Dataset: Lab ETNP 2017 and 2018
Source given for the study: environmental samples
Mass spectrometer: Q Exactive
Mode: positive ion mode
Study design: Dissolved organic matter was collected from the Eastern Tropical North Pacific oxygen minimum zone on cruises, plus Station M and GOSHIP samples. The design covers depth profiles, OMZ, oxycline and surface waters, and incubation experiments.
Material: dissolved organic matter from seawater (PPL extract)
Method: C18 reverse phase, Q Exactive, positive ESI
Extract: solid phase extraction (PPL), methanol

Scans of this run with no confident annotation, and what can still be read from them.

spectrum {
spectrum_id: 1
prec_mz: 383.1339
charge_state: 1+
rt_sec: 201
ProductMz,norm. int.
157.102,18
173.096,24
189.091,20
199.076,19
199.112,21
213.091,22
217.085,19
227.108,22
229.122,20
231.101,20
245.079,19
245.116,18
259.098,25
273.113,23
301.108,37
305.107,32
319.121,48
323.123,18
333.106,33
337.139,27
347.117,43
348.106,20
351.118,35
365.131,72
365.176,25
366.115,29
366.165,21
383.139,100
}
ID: Low-mass fragments fit 157.102 C12H13+.

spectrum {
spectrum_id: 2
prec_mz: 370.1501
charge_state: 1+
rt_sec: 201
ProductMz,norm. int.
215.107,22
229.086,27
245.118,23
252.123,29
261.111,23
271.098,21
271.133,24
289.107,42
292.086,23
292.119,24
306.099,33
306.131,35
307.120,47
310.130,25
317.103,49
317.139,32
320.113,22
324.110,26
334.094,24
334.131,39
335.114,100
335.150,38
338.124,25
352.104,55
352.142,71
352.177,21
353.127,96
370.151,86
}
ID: The ion is C17H24NO8+. This scan alone may not settle the call.

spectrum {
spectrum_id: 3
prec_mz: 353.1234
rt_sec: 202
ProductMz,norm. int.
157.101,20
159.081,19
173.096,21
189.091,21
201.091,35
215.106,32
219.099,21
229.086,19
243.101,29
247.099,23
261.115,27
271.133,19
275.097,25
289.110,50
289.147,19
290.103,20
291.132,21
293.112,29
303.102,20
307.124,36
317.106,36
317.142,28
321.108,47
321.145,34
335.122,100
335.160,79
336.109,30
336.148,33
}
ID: Low-mass fragments fit 157.101 C12H13+.

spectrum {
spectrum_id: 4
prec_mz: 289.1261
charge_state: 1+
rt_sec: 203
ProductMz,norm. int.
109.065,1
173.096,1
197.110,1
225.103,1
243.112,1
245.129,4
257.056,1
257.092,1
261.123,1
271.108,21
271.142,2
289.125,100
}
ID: The ion is C11H22NaO7+. Another ion of the same compound would help confirm this.

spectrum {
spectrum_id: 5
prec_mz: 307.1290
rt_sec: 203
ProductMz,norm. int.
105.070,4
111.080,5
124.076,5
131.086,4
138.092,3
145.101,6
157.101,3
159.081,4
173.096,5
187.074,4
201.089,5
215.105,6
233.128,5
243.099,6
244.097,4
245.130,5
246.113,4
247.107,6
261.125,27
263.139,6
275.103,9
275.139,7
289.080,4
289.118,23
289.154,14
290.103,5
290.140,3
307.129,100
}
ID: Best ion formula, uncertain: C15H19N2O5+.

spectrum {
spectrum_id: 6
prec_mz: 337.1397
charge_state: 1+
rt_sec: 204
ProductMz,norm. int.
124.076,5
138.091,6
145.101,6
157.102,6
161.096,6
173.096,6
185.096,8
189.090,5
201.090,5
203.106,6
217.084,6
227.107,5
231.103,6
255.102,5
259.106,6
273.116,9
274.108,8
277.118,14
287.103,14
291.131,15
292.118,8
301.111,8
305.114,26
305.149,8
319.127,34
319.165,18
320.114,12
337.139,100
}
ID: The ion is C16H21N2O6+. Estimated probability 0.95.
Peak assignments: 124.076: C7H10NO+ | 138.091: C8H12NO+ | 145.101: C11H13+ | 157.102: C12H13+ | 161.096: C11H13O+ | 173.096: C12H13O+ | 185.096: C13H13O+ | 203.106: C13H15O2+ | 227.107: C15H15O2+ | 259.106: C11H17NO6+• | 274.108: C15H16NO4+ (CH5NO2 lost) | 277.118: C14H17N2O4+ (C2H4O2 lost) | 287.103: C15H15N2O4+ (CH6O2 lost) | 292.118: C15H18NO5+ (CH3NO lost) | 305.114: C15H17N2O5+ (CH4O lost) | 320.114: C16H18NO6+ (NH3 lost) | 337.139: precursor

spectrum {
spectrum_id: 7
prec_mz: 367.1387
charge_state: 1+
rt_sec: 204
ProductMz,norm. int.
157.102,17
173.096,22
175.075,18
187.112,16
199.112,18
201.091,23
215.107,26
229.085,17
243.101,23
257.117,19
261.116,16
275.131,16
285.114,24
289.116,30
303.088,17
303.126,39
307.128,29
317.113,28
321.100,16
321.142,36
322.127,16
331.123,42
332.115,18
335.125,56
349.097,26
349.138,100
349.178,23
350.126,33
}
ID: Low-mass fragments fit 157.102 C12H13+.

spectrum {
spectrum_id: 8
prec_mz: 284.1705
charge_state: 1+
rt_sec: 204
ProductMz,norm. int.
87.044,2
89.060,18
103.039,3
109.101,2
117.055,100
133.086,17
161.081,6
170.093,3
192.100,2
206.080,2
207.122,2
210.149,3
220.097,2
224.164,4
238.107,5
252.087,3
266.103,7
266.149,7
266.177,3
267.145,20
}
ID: [M+NH4]+ of C11H22O7; best candidate, uncertain: COC(=O)COCCOCCOCCOCCO. Estimated probability 0.67.
Peak assignments: 89.060: C4H9O2+ | 117.055: C5H9O3+ | 133.086: C6H13O3+ | 267.145: C11H23O7+ (NH3 lost)
Chance of each structure for C11H22O7 [M+NH4]+: COC(=O)COCCOCCOCCOCCO: 0.67 | other: 0.33

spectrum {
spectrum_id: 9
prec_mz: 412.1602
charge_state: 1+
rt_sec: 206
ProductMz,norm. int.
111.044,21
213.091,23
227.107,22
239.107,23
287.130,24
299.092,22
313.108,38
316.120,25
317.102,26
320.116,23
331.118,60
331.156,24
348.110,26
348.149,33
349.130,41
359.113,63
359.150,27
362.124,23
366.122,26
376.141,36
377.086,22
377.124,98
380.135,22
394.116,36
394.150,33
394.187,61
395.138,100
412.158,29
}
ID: The ion is C19H26NO9+. Estimated probability 1.00.
Peak assignments: 111.044: C6H7O2+ | 213.091: C14H13O2+ | 227.107: C15H15O2+ | 239.107: C16H15O2+ | 299.092: C17H15O5+ | 313.108: C18H17O5+ (CH9NO4 lost) | 317.102: C17H17O6+ (C2H9NO3 lost) | 331.118: C18H19O6+ (CH7NO3 lost) | 349.130: C18H21O7+ (CH5NO2 lost) | 359.113: C19H19O7+ (2 H2O + NH3 lost) | 362.124: C18H20NO7+ (CH6O2 lost) | 377.124: C19H21O8+ (H2O + NH3 lost) | 380.135: C18H22NO8+ (CH4O lost) | 394.150: C19H24NO8+ (H2O lost) | 412.158: precursor

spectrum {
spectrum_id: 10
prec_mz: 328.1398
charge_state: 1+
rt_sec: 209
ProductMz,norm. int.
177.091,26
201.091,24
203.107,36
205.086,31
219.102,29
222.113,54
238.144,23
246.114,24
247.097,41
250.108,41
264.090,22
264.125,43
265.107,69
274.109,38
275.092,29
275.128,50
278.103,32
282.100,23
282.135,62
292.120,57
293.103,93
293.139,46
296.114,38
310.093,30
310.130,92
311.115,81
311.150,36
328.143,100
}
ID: Mass differences fit H2O to 310.130, H2O + NH3 to 293.103, 2 H2O to 292.120, CH2O2 to 282.135.

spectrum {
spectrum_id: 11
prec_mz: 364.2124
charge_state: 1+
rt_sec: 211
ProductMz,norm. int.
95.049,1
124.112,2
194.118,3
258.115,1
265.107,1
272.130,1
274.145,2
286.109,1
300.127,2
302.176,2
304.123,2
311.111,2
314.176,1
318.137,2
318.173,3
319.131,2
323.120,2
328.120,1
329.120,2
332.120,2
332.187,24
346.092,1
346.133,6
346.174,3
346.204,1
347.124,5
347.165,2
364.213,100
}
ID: C20H30NO5+; most likely C20H29NO5 as [M+H]+. No structure assigned. Estimated probability 0.84.
Peak assignments: 95.049: C6H7O+ | 124.112: C8H14N+ | 194.118: C11H16NO2+ | 265.107: C14H17O5+ (C6H13N lost) | 274.145: C16H20NO3+ (C4H10O2 lost) | 302.176: C18H24NO3+ (C2H6O2 lost) | 314.176: C19H24NO3+ (CH6O2 lost) | 332.187: C19H26NO4+ (CH4O lost) | 364.213: precursor

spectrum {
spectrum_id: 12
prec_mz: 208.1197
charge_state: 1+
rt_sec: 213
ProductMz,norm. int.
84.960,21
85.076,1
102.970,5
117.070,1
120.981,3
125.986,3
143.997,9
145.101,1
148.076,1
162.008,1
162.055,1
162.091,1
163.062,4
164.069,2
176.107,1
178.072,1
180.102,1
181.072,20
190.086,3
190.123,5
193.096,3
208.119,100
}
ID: Best ion formula, uncertain: C9H14N5O+. Another ion of the same compound would help confirm this.

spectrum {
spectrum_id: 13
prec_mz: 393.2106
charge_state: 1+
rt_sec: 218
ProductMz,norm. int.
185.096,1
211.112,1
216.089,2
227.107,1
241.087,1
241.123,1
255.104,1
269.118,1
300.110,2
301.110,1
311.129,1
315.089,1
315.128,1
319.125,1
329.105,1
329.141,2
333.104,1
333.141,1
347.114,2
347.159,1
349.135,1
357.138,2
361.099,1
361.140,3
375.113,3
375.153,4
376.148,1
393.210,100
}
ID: The ion is C16H34NaO9+. Another ion of the same compound would help confirm this.

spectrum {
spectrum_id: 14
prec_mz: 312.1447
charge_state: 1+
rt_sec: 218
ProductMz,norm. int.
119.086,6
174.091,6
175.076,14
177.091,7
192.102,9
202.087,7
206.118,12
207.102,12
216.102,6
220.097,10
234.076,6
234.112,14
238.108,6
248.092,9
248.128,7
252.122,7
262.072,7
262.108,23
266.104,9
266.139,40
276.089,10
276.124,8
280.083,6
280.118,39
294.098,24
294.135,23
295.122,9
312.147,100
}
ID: Mass differences fit H2O to 294.135, CH4O to 280.118, CH2O2 to 266.139, C2H6O to 266.104. Low-mass fragments fit 119.086 C9H11+.

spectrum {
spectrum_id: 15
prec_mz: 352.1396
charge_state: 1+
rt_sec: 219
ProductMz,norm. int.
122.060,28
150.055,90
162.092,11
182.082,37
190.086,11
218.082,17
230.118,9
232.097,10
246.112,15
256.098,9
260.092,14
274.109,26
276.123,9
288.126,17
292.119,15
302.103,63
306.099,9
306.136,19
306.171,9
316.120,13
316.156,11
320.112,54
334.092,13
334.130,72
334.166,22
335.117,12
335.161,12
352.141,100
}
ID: C17H22NO7+; most likely C17H21NO7 as [M+H]+. No structure assigned. Estimated probability 0.88.
Peak assignments: 122.060: C7H8NO+ | 150.055: C8H8NO2+ | 162.092: C10H12NO+ | 182.082: C9H12NO3+ | 190.086: C11H12NO2+ | 218.082: C12H12NO3+ | 230.118: C14H16NO2+ | 232.097: C13H14NO3+ | 246.112: C14H16NO3+ | 256.098: C15H14NO3+ (C2H8O4 lost) | 260.092: C14H14NO4+ (C3H8O3 lost) | 276.123: C15H18NO4+ (C2H4O3 lost) | 292.119: C15H18NO5+ (C2H4O2 lost) | 302.103: C16H16NO5+ (CH6O2 lost) | 352.141: precursor

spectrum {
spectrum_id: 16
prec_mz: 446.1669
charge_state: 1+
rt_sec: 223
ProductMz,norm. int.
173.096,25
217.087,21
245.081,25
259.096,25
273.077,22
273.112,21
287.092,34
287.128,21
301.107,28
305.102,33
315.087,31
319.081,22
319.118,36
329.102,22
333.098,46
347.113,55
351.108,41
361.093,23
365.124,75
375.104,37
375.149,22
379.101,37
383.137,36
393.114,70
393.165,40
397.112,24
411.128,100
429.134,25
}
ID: Best ion formula, uncertain: C19H28NO11+. Estimated probability 0.69.
Peak assignments: 173.096: C12H13O+ | 217.087: C13H13O3+ | 245.081: C14H13O4+ | 273.112: C16H17O4+ | 287.092: C16H15O5+ | 287.128: C17H19O4+ | 301.107: C17H17O5+ | 305.102: C16H17O6+ | 315.087: C17H15O6+ | 319.081: C16H15O7+ | 319.118: C17H19O6+ | 329.102: C18H17O6+ | 333.098: C17H17O7+ | 347.113: C18H19O7+ (CH9NO4 lost) | 351.108: C17H19O8+ (C2H9NO3 lost) | 361.093: C18H17O8+ (CH11NO3 lost) | 365.124: C18H21O8+ (CH7NO3 lost) | 411.128: C19H23O10+ (H2O + NH3 lost)

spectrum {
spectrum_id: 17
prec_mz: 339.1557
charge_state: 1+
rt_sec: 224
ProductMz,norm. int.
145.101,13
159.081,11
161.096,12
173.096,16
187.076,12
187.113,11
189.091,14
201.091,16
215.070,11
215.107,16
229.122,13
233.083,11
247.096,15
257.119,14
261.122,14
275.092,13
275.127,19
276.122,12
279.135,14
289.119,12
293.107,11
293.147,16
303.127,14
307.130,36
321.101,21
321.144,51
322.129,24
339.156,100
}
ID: Best ion formula, uncertain: C16H23N2O6+. This scan alone may not settle the call. Estimated probability 0.76.
Peak assignments: 145.101: C11H13+ | 159.081: C11H11O+ | 161.096: C11H13O+ | 173.096: C12H13O+ | 187.076: C12H11O2+ | 187.113: C13H15O+ | 189.091: C12H13O2+ | 201.091: C13H13O2+ | 215.070: C13H11O3+ | 215.107: C14H15O2+ | 229.122: C15H17O2+ | 275.092: C15H15O5+ (CH8N2O lost) | 279.135: C14H19N2O4+ (C2H4O2 lost) | 289.119: C15H17N2O4+ (CH6O2 lost) | 322.129: C16H20NO6+ (NH3 lost) | 339.156: precursor

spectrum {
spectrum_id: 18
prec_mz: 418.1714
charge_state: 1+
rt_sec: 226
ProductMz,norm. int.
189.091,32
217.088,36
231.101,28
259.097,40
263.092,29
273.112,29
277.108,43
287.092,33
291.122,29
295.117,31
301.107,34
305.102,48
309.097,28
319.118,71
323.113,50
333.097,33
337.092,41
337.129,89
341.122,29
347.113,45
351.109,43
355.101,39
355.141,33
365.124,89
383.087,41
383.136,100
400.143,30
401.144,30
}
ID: C18H28NO10+; most likely C18H24O10 as [M+NH4]+. No structure assigned. Estimated probability 0.94.
Peak assignments: 189.091: C12H13O2+ | 259.097: C15H15O4+ | 273.112: C16H17O4+ | 277.108: C15H17O5+ | 287.092: C16H15O5+ | 291.122: C16H19O5+ | 295.117: C15H19O6+ | 301.107: C17H17O5+ | 305.102: C16H17O6+ | 309.097: C15H17O7+ | 319.118: C17H19O6+ (CH9NO4 lost) | 323.113: C16H19O7+ (C2H9NO3 lost) | 333.097: C17H17O7+ (CH11NO3 lost) | 337.092: C16H17O8+ (C2H11NO2 lost) | 337.129: C17H21O7+ (CH7NO3 lost) | 341.122: C16H21O8+ (C2H7NO2 lost) | 347.113: C18H19O7+ (H9NO3 lost) | 351.109: C17H19O8+ (CH9NO2 lost) | 365.124: C18H21O8+ (2 H2O + NH3 lost) | 401.144: C18H25O10+ (NH3 lost)

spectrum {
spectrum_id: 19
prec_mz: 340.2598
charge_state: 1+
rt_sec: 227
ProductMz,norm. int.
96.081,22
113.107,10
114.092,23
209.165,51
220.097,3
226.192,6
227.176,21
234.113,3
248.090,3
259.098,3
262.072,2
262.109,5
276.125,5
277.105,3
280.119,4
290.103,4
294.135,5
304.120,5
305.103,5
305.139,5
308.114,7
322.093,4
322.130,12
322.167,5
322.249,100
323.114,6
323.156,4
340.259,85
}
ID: [M+H]+ of C18H33N3O3; best candidate, uncertain: O=C1CCCCCNC(=O)CCCCCNC(=O)CCCCCN1. Likely class: Lactams. Estimated probability 0.67.
Peak assignments: 96.081: C6H10N+ | 113.107: C6H13N2+ | 114.092: C6H12NO+ | 209.165: C12H21N2O+ | 226.192: C12H24N3O+ | 227.176: C12H23N2O2+ | 322.249: C18H32N3O2+ (H2O lost) | 340.259: precursor
Chance of each structure: O=C1CCCCCNC(=O)CCCCCNC(=O)CCCCCN1 as [M+H]+: 0.67 | 6-[6-(6-aminohexanoylamino)hexanoylamino]hexanoic acid, NCCCCCC(=O)NCCCCCC(=O)NCCCCCC(=O)O as [M+H-H2O]+: 0.03 | other: 0.30
